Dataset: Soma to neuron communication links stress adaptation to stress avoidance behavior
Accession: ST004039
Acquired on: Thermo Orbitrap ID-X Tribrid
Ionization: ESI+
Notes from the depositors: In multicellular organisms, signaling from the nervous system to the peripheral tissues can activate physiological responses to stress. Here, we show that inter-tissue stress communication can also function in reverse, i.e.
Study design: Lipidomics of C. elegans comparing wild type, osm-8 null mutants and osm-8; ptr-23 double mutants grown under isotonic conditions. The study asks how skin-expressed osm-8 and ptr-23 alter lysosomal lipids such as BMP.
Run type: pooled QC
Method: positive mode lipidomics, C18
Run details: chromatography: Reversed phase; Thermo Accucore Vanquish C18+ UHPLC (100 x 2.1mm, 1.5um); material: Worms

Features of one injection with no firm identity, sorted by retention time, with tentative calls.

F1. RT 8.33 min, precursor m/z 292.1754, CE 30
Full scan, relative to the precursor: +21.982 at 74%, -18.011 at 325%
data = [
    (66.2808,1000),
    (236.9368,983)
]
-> Ion formula probably C13H26NO6+. This ion alone may not settle the call. Some main peaks are unassigned, so the spectrum may be mixed.

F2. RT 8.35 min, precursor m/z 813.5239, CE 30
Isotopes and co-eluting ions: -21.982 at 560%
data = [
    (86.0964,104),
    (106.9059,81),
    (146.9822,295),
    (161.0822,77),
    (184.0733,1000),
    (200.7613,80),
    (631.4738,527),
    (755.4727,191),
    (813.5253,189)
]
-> By mass alone: 161.0822 C8H9N4+, 86.0964 C5H12N+. No confident formula. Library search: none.

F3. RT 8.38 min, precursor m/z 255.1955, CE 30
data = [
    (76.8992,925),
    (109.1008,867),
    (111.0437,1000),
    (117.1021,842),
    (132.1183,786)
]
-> Ion formula probably C15H27O3+. Some main peaks are unassigned, so the spectrum may be mixed. The spectrum may be mixed.

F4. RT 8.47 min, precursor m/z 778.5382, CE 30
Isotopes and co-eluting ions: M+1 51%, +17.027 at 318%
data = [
    (89.3065,80),
    (184.0732,1000,"C5H15NO4P+"),
    (207.5359,73),
    (235.9616,75),
    (417.1528,89)
]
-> C44H77NO8P+; most likely C44H76NO8P as [M+H]+. No structure assigned. Class: Glycerophospholipids.

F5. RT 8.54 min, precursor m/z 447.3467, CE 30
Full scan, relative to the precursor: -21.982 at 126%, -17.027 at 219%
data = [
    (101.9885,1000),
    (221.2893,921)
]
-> Ion formula probably C28H47O4+. This scan alone may not settle the call. Some main peaks are unassigned, so the spectrum may be mixed.

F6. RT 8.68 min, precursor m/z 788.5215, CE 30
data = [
    (114.7648,61),
    (165.1817,67),
    (179.3349,62),
    (184.0731,1000,"C5H15NO4P+")
]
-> C45H75NO8P+; most likely C45H74NO8P as [M+H]+. No structure assigned. Class: Glycerophospholipids. This scan alone may not settle the call. The spectrum may be mixed.

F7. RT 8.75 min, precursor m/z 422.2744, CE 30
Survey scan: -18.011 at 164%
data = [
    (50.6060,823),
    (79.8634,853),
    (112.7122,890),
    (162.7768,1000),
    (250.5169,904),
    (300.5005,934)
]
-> Ion formula probably C20H40NO8+. This ion alone may not settle the call. Some main peaks are unassigned, so the spectrum may be mixed.

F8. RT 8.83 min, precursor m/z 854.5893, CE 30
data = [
    (121.1144,103),
    (184.0735,1000,"C5H15NO4P+"),
    (307.3174,109),
    (326.7292,109),
    (335.8076,94),
    (731.1368,114),
    (782.4451,100)
]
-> A weak lead: PS 41:4, C47H84NO10P, [M+H]+.

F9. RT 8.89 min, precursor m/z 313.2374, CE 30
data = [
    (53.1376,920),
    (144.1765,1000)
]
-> Ion formula probably C18H33O4+. This ion alone may not settle the call. Some main peaks are unassigned, so the spectrum may be mixed. The spectrum may be mixed.

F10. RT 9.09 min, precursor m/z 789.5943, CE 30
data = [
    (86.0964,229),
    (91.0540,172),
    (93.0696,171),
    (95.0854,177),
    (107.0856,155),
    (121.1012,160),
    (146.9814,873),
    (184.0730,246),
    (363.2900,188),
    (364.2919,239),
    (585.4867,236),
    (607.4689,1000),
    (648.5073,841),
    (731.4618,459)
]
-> By mass alone: 121.1012 C9H13+, 107.0856 C8H11+, 95.0854 C7H11+, 93.0696 C7H9+, 91.0540 C7H7+, 86.0964 C5H12N+. Possible markers: 91.0540 (benzyl or tropylium). No confident formula. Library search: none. The spectrum may be mixed.

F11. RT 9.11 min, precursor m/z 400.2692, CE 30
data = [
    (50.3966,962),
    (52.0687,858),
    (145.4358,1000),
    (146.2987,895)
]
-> Ion formula probably C21H38NO6+. This scan alone may not settle the call. Some main peaks are unassigned, so the spectrum may be mixed. The spectrum may be mixed.

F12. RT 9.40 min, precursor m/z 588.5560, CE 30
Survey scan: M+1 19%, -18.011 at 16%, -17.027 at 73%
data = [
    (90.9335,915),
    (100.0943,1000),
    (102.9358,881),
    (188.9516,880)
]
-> Reads as inorganic or metal-containing ion.

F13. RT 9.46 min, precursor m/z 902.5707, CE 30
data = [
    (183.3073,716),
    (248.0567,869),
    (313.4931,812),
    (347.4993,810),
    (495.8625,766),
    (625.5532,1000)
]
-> Ion formula probably C45H86NNaO13P+. This ion alone may not settle the call. Some main peaks are unassigned, so the spectrum may be mixed.

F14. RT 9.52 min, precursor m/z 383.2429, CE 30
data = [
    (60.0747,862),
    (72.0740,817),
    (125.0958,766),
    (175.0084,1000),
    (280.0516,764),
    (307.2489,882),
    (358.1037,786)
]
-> Ion formula probably C21H35O6+. This ion alone may not settle the call.

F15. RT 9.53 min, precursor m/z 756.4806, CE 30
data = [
    (86.0962,28),
    (184.0733,1000,"C5H15NO4P+")
]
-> Probably PS 34:4, C40H70NO10P, as [M+H]+.

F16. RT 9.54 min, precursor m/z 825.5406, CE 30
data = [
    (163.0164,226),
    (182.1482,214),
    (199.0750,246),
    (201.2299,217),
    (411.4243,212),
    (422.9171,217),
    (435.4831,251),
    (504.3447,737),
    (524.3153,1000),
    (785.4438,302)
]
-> Ion formula probably C47H79NaO8P+. This ion alone may not settle the call.

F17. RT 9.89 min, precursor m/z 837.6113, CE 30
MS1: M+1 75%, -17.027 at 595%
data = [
    (184.0729,1000,"C5H15NO4P+"),
    (254.0974,216),
    (296.9174,172),
    (360.7540,177),
    (460.3436,191,"C31H44N2O+•"),
    (589.8268,183),
    (598.5584,218),
    (710.2980,203)
]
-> Ion formula probably C47H86N2O8P+.

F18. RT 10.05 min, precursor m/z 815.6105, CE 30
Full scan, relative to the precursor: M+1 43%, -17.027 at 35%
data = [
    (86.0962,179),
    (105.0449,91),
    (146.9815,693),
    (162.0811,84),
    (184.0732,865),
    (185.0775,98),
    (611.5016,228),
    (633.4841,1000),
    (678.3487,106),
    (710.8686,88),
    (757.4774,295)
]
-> By mass alone: 105.0449 C6H5N2+, 86.0962 C5H12N+. No confident formula. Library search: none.

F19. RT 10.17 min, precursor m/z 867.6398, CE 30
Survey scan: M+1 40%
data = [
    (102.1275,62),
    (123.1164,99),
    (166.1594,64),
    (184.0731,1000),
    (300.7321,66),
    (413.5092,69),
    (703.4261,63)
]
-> By mass alone: 123.1164 C9H15+, 102.1275 C6H16N+. No confident formula. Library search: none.

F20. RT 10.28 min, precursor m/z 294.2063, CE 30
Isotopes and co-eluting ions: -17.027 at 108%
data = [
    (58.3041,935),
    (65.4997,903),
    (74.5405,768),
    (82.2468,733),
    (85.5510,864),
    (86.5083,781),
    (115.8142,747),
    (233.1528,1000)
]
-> Ion formula probably C17H28NO3+. This ion alone may not settle the call. Some main peaks are unassigned, so the spectrum may be mixed.

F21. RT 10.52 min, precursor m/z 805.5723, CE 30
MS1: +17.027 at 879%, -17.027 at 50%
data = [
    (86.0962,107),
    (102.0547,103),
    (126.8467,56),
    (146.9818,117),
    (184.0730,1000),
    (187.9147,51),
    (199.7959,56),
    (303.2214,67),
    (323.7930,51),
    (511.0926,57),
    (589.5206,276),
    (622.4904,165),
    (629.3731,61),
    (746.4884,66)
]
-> By mass alone: 102.0547 C4H8NO2+, 86.0962 C5H12N+. No confident formula. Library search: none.

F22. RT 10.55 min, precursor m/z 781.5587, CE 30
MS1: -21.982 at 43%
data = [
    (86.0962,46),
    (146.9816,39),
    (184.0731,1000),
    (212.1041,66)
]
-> Tentatively PE-NMe2(15:0/22:5(7Z,10Z,13Z,16Z,19Z)), CCC=CCC=CCC=CCC=CCC=CCCCCCC(=O)OC(COC(=O)CCCCCCCCCCCCCC)COP(=O)(O)OCCN(C)C or a related isomer (C44H78NO8P, [M+H]+). Class: Glycerophospholipids. What was isolated is the M+1 isotope of that ion.

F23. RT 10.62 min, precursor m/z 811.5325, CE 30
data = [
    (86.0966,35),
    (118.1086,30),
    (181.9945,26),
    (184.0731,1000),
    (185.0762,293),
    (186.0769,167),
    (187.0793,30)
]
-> Composition C44H77NO10P+; not identified further. Class: Glycerophospholipids. What was isolated is the M+1 isotope of that ion. The spectrum may be mixed.

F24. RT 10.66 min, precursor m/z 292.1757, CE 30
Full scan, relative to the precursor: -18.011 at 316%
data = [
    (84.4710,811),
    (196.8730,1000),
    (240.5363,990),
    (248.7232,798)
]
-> Ion formula probably C13H26NO6+. This ion alone may not settle the call. Some main peaks are unassigned, so the spectrum may be mixed.

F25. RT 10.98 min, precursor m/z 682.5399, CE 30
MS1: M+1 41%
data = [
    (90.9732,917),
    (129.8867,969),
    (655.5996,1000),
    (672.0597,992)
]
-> Reads as inorganic or metal-containing ion.

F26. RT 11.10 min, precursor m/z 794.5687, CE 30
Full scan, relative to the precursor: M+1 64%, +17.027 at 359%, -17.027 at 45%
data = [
    (131.7556,62),
    (184.0730,1000,"C5H15NO4P+"),
    (188.3194,60),
    (213.5422,56),
    (268.8438,51)
]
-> C45H81NO8P+; most likely C45H80NO8P as [M+H]+. No structure assigned. This scan alone may not settle the call.

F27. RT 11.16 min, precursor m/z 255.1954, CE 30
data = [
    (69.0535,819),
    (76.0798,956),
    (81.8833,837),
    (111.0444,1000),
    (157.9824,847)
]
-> Ion formula probably C15H27O3+. Some main peaks are unassigned, so the spectrum may be mixed. The spectrum may be mixed.

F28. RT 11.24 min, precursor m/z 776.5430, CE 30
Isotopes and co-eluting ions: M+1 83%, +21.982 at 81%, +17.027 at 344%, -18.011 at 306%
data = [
    (104.9703,193),
    (174.2105,209),
    (234.7351,231),
    (255.8421,206),
    (339.2877,316,"C21H39O3+"),
    (417.5031,213),
    (464.3363,251,"C27H46NO5+"),
    (577.5099,1000),
    (635.5007,260,"C35H72O7P+ loss of C6H7NO3")
]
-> A weak lead: PS 35:1, C41H78NO10P, [M+H]+.

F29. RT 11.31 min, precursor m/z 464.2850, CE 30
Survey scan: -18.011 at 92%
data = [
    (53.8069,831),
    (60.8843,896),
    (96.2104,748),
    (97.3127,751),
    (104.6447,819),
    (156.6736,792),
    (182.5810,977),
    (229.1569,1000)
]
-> Ion formula probably C22H42NO9+. This ion alone may not settle the call. Some main peaks are unassigned, so the spectrum may be mixed.
